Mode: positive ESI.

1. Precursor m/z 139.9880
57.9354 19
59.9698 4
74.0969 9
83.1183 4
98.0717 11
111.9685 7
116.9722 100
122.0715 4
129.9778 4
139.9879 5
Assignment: Reads as inorganic or metal-containing ion. (p = 0.80). Retention time: 6.3 min.

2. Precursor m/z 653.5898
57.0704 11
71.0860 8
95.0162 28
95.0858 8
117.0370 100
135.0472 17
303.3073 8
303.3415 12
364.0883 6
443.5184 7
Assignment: By mass alone: 95.0858 C7H11+, 71.0860 C5H11+, 57.0704 C4H9+. Formula candidates: C41H81O3S+ (60% of fragment height). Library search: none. Retention time: 6.3 min.

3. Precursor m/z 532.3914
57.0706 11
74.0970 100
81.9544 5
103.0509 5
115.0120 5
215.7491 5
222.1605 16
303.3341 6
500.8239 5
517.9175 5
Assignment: The ion is C32H55NO3P+. Class: Benzene and substituted derivatives. A better scan would help confirm this. (p = 0.90). Retention time: 6.5 min.
Peak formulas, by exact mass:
  57.0706 = C4H9+

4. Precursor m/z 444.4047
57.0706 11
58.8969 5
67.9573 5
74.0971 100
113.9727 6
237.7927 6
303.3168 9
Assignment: The ion is C26H54NO4+. A better scan would help confirm this. (p = 0.93). Retention time: 6.5 min.
Candidates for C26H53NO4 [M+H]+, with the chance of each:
  (1-hydroxy-3-octadecoxypropan-2-yl) N-butylcarbamate, CCCCCCCCCCCCCCCCCCOCC(CO)OC(=O)NCCCC 18%
  something else 82%
Peak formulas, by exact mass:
  57.0706 = C4H9+
  74.0971 = C4H12N+

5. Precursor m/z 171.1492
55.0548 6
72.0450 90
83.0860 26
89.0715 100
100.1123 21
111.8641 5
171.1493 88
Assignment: C9H19N2O+; most likely C9H18N2O as [M+H]+. No structure assigned. (p = 0.89). Retention time: 7.2 min.
Candidates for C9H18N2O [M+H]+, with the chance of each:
  3-Cyclohexyl-1,1-dimethylurea, CN(C)C(=O)NC1CCCCC1 28%
  something else 72%
Peak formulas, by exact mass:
  55.0548 = C4H7+ (C5H12N2O lost)
  72.0450 = C3H6NO+ (C6H13N lost)
  83.0860 = C6H11+ (C3H8N2O lost)
  89.0715 = C3H9N2O+ (C6H10 lost)
  100.1123 = C6H14N+ (C3H5NO lost)
  171.1493 = C9H19N2O+ precursor

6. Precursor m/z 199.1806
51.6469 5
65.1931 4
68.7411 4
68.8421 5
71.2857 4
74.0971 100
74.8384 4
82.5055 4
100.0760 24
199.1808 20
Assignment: C11H23N2O+; most likely C11H22N2O as [M+H]+. No structure assigned. Class: Organic carbonic acids and derivatives. (p = 0.89). Retention time: 7.4 min.
Candidates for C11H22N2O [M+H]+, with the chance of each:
  3-cyclohexyl-1,1-diethylurea, CCN(CC)C(=O)NC1CCCCC1 22%
  something else 78%
Peak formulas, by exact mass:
  74.0971 = C4H12N+ (C7H11NO lost)
  100.0760 = C5H10NO+ (C6H13N lost)
  199.1808 = C11H23N2O+ precursor

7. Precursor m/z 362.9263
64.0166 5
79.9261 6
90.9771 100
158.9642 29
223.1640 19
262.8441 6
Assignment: Reads as inorganic or metal-containing ion. (p = 0.65). Retention time: 7.5 min.

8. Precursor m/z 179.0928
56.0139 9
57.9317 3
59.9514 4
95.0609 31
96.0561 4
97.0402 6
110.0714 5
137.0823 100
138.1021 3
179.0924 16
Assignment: C8H11N4O+; most likely C8H10N4O as [M+H]+. No structure assigned. (p = 0.89). Retention time: 8.1 min.
Peak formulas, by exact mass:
  56.0139 = C2H2NO+ (C6H9N3 lost)
  95.0609 = C5H7N2+ (C3H4N2O lost)
  96.0561 = C4H6N3+ (C4H5NO lost)
  97.0402 = C4H5N2O+ (C4H6N2 lost)
  110.0714 = C5H8N3+ (C3H3NO lost)
  137.0823 = C6H9N4+ (C2H2O lost)
  179.0924 = C8H11N4O+ precursor

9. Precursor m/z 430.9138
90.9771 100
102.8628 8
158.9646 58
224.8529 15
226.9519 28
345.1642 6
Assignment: Reads as salt cluster ion (C6H6O12Na7+). (p = 0.84). Retention time: 8.1 min.

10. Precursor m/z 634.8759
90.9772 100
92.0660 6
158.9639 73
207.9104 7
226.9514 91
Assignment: Reads as inorganic or metal-containing ion. (p = 0.80). Retention time: 8.1 min.

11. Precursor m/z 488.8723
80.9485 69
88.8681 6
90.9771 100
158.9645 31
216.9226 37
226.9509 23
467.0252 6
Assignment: Reads as inorganic or metal-containing ion. (p = 0.80). Retention time: 8.1 min.

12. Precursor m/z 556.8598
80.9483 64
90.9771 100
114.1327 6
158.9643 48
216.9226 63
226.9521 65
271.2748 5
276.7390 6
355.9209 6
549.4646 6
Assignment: Reads as inorganic or metal-containing ion. (p = 0.80). Retention time: 8.2 min.

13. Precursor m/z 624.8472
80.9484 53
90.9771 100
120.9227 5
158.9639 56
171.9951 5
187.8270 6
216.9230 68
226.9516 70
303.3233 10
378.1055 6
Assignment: Reads as inorganic or metal-containing ion. (p = 0.80). Retention time: 8.2 min.

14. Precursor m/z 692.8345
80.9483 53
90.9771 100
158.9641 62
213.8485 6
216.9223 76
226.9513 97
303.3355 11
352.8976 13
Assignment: Reads as inorganic or metal-containing ion. (p = 0.80). Retention time: 8.2 min.

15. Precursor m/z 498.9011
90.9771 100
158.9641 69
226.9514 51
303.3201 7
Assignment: Reads as salt cluster ion (C7H3O10F6Na6+). (p = 0.96). Retention time: 8.2 min.

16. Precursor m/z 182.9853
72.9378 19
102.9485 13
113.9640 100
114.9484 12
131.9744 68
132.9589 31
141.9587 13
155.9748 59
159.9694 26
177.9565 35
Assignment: Reads as inorganic or metal-containing ion. (p = 0.80). Retention time: 8.2 min.

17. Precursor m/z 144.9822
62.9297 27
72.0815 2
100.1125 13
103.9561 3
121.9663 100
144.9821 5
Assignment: Reads as inorganic or metal-containing ion. (p = 0.80). Retention time: 8.2 min.

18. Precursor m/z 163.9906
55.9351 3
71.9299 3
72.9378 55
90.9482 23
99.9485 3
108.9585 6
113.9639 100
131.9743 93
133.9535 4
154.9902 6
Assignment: Reads as inorganic or metal-containing ion. (p = 0.80). Retention time: 8.2 min.

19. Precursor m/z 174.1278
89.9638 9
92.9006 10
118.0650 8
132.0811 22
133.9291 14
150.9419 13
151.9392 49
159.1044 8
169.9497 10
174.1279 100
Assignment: The ion is C12H16N+. Retention time: 8.2 min.

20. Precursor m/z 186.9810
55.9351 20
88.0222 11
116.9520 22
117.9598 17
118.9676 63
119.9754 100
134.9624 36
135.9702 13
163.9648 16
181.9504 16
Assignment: Reads as inorganic or metal-containing ion. (p = 0.80). Retention time: 8.2 min.

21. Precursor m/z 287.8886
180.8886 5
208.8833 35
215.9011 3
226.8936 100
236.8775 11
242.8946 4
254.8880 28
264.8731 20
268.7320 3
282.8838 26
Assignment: Reads as inorganic or metal-containing ion. (p = 0.80). Retention time: 8.2 min.

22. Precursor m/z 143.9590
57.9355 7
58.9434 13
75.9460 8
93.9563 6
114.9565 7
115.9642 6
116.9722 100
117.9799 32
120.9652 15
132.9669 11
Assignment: Reads as inorganic or metal-containing ion. (p = 0.80). Retention time: 8.2 min.

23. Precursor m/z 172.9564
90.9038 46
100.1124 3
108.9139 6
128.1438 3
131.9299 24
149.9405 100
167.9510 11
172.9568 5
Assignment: Reads as inorganic or metal-containing ion. (p = 0.80). Retention time: 8.2 min.

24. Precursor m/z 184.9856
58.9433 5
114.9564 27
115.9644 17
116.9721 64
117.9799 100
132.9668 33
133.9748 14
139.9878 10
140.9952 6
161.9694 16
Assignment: Reads as inorganic or metal-containing ion. (p = 0.80). Retention time: 8.3 min.

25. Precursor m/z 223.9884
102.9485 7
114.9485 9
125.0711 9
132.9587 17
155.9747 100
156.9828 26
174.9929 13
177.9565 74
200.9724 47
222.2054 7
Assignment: Reads as inorganic or metal-containing ion. (p = 0.80). Retention time: 8.3 min.

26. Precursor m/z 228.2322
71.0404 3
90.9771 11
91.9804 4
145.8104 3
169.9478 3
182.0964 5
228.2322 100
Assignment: Tentative composition C14H30NO+. A better scan would help confirm this. Retention time: 8.3 min.

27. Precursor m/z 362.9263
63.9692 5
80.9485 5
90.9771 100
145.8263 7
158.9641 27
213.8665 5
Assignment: Reads as inorganic or metal-containing ion. (p = 0.80). Retention time: 8.3 min.

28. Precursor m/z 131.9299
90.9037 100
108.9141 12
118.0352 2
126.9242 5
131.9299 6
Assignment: Reads as iron adduct ion (FeC2H3NCl+). (p = 0.97). Retention time: 8.4 min.

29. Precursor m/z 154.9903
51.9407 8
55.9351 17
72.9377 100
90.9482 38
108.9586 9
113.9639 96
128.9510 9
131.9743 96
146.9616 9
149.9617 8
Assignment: Reads as inorganic or metal-containing ion. (p = 0.80). Retention time: 8.4 min.

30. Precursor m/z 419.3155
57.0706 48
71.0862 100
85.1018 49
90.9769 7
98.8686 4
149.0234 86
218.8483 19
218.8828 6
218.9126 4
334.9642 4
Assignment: C26H43O4+; most likely C26H42O4 as [M+H]+. No structure assigned. Class: Benzene and substituted derivatives. (p = 0.96). Retention time: 8.4 min.
Candidates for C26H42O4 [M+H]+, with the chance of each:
  Diisononyl phthalate, CC(C)CCCCCCOC(=O)c1ccccc1C(=O)OCCCCCCC(C)C 30%
  Bis(3,5,5-trimethylhexyl) phthalate, CC(CCOC(=O)c1ccccc1C(=O)OCCC(C)CC(C)(C)C)CC(C)(C)C 5%
  bis(2,4-dimethylheptyl) benzene-1,2-dicarboxylate, CCCC(C)CC(C)COC(=O)c1ccccc1C(=O)OCC(C)CC(C)CCC 3%
  something else 62%
Peak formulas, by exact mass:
  57.0706 = C4H9+
  71.0862 = C5H11+
  85.1018 = C6H13+
  149.0234 = C8H5O3+

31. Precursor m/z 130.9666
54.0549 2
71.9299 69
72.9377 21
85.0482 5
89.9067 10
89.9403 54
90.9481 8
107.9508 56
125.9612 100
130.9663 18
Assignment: Reads as inorganic or metal-containing ion. (p = 0.80). Retention time: 8.4 min.

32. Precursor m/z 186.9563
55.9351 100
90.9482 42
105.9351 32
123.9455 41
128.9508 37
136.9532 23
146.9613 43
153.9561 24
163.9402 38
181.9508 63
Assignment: Reads as inorganic or metal-containing ion. (p = 0.80). Retention time: 8.5 min.

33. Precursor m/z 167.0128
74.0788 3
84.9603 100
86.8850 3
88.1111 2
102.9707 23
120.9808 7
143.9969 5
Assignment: Reads as inorganic or metal-containing ion. (p = 0.80). Retention time: 8.5 min.

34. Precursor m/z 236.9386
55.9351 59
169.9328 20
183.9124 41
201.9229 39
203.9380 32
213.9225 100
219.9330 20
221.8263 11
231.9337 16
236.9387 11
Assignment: Reads as inorganic or metal-containing ion. (p = 0.80). Retention time: 8.5 min.

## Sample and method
The study covers: Botrytis cinerea, Bacillus subtilis
Acquired on: Q Exactive HF
Preparation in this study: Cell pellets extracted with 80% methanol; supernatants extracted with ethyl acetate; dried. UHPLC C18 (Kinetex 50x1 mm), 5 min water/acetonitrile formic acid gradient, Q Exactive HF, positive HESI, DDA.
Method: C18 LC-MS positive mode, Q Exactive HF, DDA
Project: Botrytis-Bacillus - Interaction
Tags: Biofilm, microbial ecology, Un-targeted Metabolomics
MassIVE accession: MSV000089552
